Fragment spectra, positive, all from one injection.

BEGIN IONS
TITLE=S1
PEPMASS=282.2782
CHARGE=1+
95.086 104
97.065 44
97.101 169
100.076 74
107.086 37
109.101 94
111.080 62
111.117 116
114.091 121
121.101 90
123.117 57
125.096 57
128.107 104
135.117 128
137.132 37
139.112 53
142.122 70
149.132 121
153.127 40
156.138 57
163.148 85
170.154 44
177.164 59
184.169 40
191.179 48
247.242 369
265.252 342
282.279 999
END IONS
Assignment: Tentatively the lipid FA 18:1 amide (C18H35NO, [M+H]+). (p = 0.50). Eluted at 49.9 min.
Assigned peaks: 95.086 = C7H11+ loss of C11H25NO; 97.065 = C6H9O+ loss of C12H27N; 97.101 = C7H13+ loss of C11H23NO; 100.076 = C5H10NO+ loss of C13H26; 107.086 = C8H11+ loss of C10H25NO; 109.101 = C8H13+ loss of C10H23NO; 111.080 = C7H11O+ loss of C11H25N; 111.117 = C8H15+ loss of C10H21NO; 114.091 = C6H12NO+ loss of C12H24; 121.101 = C9H13+ loss of C9H23NO; 123.117 = C9H15+ loss of C9H21NO; 125.096 = C8H13O+ loss of C10H23N; 128.107 = C7H14NO+ loss of C11H22; 135.117 = C10H15+ loss of C8H21NO; 137.132 = C10H17+ loss of C8H19NO; 139.112 = C9H15O+ loss of C9H21N; 142.122 = C8H16NO+ loss of C10H20; 149.132 = C11H17+ loss of C7H19NO; 153.127 = C10H17O+ loss of C8H19N; 156.138 = C9H18NO+ loss of C9H18; 170.154 = C10H20NO+ loss of C8H16; 184.169 = C11H22NO+ loss of C7H14; 247.242 = C18H31+ loss of H2O + NH3; 265.252 = C18H33O+ loss of NH3; 282.279 = C18H36NO+ precursor

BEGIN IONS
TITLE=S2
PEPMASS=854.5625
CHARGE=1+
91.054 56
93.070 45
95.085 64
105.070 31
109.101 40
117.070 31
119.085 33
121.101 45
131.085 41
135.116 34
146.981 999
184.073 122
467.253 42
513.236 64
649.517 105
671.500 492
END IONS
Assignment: Ion C48H82NNaO8P+, likely [M+Na]+ of C48H82NO8P; structure open. Likely class: Glycerophospholipids. (p = 0.88). Eluted at 51.3 min.
Assigned peaks: 91.054 = C7H7+; 93.070 = C7H9+; 95.085 = C7H11+; 121.101 = C9H13+; 131.085 = C10H11+; 146.981 = C2H5NaO4P+; 513.236 = C27H39NaO6P+

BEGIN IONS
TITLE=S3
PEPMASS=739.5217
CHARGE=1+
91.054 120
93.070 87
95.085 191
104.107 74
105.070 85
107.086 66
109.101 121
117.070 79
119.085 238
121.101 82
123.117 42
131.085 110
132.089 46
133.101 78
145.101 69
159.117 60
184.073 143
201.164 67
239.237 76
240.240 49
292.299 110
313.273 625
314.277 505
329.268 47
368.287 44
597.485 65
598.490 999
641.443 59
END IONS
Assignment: By mass alone: 159.117 C12H15+, 145.101 C11H13+, 133.101 C10H13+, 131.085 C10H11+, 121.101 C9H13+, 119.085 C9H11+, 117.070 C9H9+, 109.101 C8H13+, 107.086 C8H11+, 105.070 C8H9+, 104.107 C5H14NO+, 95.085 C7H11+, 93.070 C7H9+, 91.054 C7H7+. No confident formula. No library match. Eluted at 50.2 min.

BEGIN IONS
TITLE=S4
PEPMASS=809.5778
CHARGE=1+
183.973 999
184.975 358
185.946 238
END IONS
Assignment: Tentative composition C45H82N2O8P+. This scan alone may not settle the call. Much of the strong signal is not assigned to this ion. Eluted at 50.3 min.

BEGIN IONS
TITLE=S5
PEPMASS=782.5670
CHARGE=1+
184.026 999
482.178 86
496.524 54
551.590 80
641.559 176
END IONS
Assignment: Tentative composition C44H81NO8P+. Eluted at 50.5 min.

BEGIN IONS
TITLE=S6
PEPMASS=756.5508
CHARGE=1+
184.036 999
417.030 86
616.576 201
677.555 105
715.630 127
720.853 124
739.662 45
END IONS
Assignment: Ion C42H79NO8P+, likely [M+H]+ of C42H78NO8P; structure open. Likely class: Glycerophospholipids. (p = 0.80). Eluted at 49.9 min.
Assigned peaks: 184.036 = C4H11NO5P+

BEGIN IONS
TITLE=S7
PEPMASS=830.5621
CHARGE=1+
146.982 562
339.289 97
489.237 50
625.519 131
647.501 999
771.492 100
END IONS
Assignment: Ion C46H82NNaO8P+, likely [M+Na]+ of C46H82NO8P; structure open. Likely class: Glycerophospholipids. (p = 0.78). Eluted at 52.3 min.
Assigned peaks: 146.982 = C2H5NaO4P+; 339.289 = C21H39O3+; 489.237 = C25H39NaO6P+; 625.519 = C41H69O4+; 771.492 = C43H73NaO8P+ loss of C3H9N

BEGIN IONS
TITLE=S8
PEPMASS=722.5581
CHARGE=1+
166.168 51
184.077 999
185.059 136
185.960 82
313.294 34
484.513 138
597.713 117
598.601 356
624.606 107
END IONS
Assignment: Tentative composition C39H79NO8P+. What was isolated is the M+2 isotope of that ion. Eluted at 52.0 min.

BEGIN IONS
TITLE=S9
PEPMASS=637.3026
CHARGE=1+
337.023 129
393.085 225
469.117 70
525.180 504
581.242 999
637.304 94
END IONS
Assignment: Tentatively CC(C)(C)c1ccc(OP2(=O)OCC3(CO2)COP(=O)(Oc2ccc(C(C)(C)C)cc2C(C)(C)C)OC3)c(C(C)(C)C)c1 (C33H50O8P2, [M+H]+). This scan alone may not settle the call. (p = 0.60). Eluted at 50.9 min.
Assigned peaks: 337.023 = C11H15O8P2+; 393.085 = C15H23O8P2+; 469.117 = C21H27O8P2+ loss of C12H24; 525.180 = C25H35O8P2+ loss of C8H16; 581.242 = C29H43O8P2+ loss of C4H8; 637.304 = C33H51O8P2+ precursor
Candidates for C33H50O8P2 [M+H]+, with the chance of each: CC(C)(C)c1ccc(OP2(=O)OCC3(CO2)COP(=O)(Oc2ccc(C(C)(C)C)cc2C(C)(C)C)OC3)c(C(C)(C)C)c1 0.60; something else 0.40

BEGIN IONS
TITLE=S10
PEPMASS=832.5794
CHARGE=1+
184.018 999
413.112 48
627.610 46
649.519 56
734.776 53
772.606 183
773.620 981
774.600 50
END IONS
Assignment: Tentative composition C48H83NO8P+. This scan alone may not settle the call. Eluted at 52.3 min.

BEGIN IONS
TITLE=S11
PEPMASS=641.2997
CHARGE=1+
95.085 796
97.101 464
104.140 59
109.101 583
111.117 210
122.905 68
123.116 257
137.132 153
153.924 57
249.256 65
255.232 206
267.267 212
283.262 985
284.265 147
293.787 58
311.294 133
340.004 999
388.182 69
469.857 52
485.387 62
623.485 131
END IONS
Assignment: By mass alone: 137.132 C10H17+, 123.116 C9H15+, 111.117 C8H15+, 109.101 C8H13+, 97.101 C7H13+, 95.085 C7H11+. No confident formula. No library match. Eluted at 52.3 min.

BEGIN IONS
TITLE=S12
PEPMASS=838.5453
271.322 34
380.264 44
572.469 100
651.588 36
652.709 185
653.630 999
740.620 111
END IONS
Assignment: Ion formula C46H79NO10P+; adduct and structure open. What was isolated is the M+2 isotope of that ion. Eluted at 51.7 min.

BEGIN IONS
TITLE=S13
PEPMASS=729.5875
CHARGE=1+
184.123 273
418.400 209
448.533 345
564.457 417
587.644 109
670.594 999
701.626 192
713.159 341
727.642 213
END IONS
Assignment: Tentative composition C41H82N2O6P+. This scan alone may not settle the call. Eluted at 50.4 min.

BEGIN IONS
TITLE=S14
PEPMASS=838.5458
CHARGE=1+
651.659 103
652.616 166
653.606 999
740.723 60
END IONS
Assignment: Ion formula C46H79NO10P+; adduct and structure open. What was isolated is the M+2 isotope of that ion. Eluted at 50.6 min.

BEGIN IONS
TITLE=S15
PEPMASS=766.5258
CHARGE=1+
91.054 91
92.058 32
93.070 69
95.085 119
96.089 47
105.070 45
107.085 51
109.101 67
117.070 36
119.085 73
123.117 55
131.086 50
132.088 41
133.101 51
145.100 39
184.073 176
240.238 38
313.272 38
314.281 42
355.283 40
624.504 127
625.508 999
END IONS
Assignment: Tentative composition C43H75NO8P+. What was isolated is the M+2 isotope of that ion. (p = 0.82). Eluted at 51.9 min.

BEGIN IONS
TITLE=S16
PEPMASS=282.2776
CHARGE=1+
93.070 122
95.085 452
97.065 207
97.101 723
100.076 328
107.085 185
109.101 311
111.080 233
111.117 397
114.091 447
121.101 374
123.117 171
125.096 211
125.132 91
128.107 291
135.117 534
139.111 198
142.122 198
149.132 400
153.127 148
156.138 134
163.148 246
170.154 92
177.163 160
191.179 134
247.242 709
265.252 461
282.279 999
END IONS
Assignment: Tentatively the lipid FA 18:1 amide (C18H35NO, [M+H]+). (p = 0.53). Eluted at 51.9 min.
Assigned peaks: 93.070 = C7H9+ loss of C11H27NO; 95.085 = C7H11+ loss of C11H25NO; 97.065 = C6H9O+ loss of C12H27N; 97.101 = C7H13+ loss of C11H23NO; 100.076 = C5H10NO+ loss of C13H26; 107.085 = C8H11+ loss of C10H25NO; 109.101 = C8H13+ loss of C10H23NO; 111.080 = C7H11O+ loss of C11H25N; 111.117 = C8H15+ loss of C10H21NO; 114.091 = C6H12NO+ loss of C12H24; 121.101 = C9H13+ loss of C9H23NO; 123.117 = C9H15+ loss of C9H21NO; 125.096 = C8H13O+ loss of C10H23N; 125.132 = C9H17+ loss of C9H19NO; 128.107 = C7H14NO+ loss of C11H22; 135.117 = C10H15+ loss of C8H21NO; 139.111 = C9H15O+ loss of C9H21N; 142.122 = C8H16NO+ loss of C10H20; 149.132 = C11H17+ loss of C7H19NO; 153.127 = C10H17O+ loss of C8H19N; 156.138 = C9H18NO+ loss of C9H18; 170.154 = C10H20NO+ loss of C8H16; 247.242 = C18H31+ loss of H2O + NH3; 265.252 = C18H33O+ loss of NH3; 282.279 = C18H36NO+ precursor

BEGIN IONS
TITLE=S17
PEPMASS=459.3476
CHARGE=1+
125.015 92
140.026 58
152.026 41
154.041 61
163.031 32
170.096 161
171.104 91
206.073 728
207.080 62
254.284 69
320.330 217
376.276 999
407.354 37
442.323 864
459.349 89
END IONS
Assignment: Tentative composition C29H48ClN2+. (p = 0.50). Eluted at 51.4 min.
Assigned peaks: 125.015 = C7H6Cl+; 140.026 = C7H7ClN+; 152.026 = C8H7ClN+; 154.041 = C8H9ClN+; 170.096 = C12H12N+; 206.073 = C12H13ClN+; 254.284 = C17H36N+; 320.330 = C22H42N+ loss of C7H6ClN; 376.276 = C24H39ClN+ loss of C5H9N; 442.323 = C29H45ClN+ loss of NH3; 459.349 = C29H48ClN2+ precursor

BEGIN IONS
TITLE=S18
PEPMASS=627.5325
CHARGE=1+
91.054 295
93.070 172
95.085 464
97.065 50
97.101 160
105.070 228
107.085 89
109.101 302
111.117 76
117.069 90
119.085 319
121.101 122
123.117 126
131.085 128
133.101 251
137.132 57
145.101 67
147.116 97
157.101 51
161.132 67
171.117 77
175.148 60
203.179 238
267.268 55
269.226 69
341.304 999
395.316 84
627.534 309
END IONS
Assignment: Tentative composition C41H71O4+. Eluted at 50.1 min.
Assigned peaks: 91.054 = C7H7+; 93.070 = C7H9+; 95.085 = C7H11+; 97.065 = C6H9O+; 97.101 = C7H13+; 105.070 = C8H9+; 107.085 = C8H11+; 109.101 = C8H13+; 111.117 = C8H15+; 117.069 = C9H9+; 119.085 = C9H11+; 121.101 = C9H13+; 123.117 = C9H15+; 131.085 = C10H11+; 133.101 = C10H13+; 137.132 = C10H17+; 145.101 = C11H13+; 147.116 = C11H15+; 157.101 = C12H13+; 161.132 = C12H17+; 171.117 = C13H15+; 175.148 = C13H19+; 203.179 = C15H23+; 267.268 = C18H35O+; 269.226 = C20H29+; 341.304 = C21H41O3+; 395.316 = C24H43O4+; 627.534 = C41H71O4+ precursor

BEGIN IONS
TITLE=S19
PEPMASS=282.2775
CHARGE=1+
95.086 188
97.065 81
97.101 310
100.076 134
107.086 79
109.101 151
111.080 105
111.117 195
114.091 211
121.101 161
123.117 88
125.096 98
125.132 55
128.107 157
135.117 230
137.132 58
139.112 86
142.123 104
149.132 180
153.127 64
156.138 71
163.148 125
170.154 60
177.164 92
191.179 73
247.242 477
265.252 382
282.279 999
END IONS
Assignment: Tentatively the lipid FA 18:1 amide (C18H35NO, [M+H]+). (p = 0.53). Eluted at 50.9 min.
Assigned peaks: 95.086 = C7H11+ loss of C11H25NO; 97.065 = C6H9O+ loss of C12H27N; 97.101 = C7H13+ loss of C11H23NO; 100.076 = C5H10NO+ loss of C13H26; 107.086 = C8H11+ loss of C10H25NO; 109.101 = C8H13+ loss of C10H23NO; 111.080 = C7H11O+ loss of C11H25N; 111.117 = C8H15+ loss of C10H21NO; 114.091 = C6H12NO+ loss of C12H24; 121.101 = C9H13+ loss of C9H23NO; 123.117 = C9H15+ loss of C9H21NO; 125.096 = C8H13O+ loss of C10H23N; 125.132 = C9H17+ loss of C9H19NO; 128.107 = C7H14NO+ loss of C11H22; 135.117 = C10H15+ loss of C8H21NO; 137.132 = C10H17+ loss of C8H19NO; 139.112 = C9H15O+ loss of C9H21N; 142.123 = C8H16NO+ loss of C10H20; 149.132 = C11H17+ loss of C7H19NO; 153.127 = C10H17O+ loss of C8H19N; 156.138 = C9H18NO+ loss of C9H18; 170.154 = C10H20NO+ loss of C8H16; 247.242 = C18H31+ loss of H2O + NH3; 265.252 = C18H33O+ loss of NH3; 282.279 = C18H36NO+ precursor

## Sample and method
Source: Mus musculus
Instrument: LTQ Orbitrap Velos
Material: brain cortex
Treatment: West Nile virus E218A mutant
Time: 4 days
Extract: MPLEx chloroform/methanol, lipid phase
Strain: C57BL/6J
Method: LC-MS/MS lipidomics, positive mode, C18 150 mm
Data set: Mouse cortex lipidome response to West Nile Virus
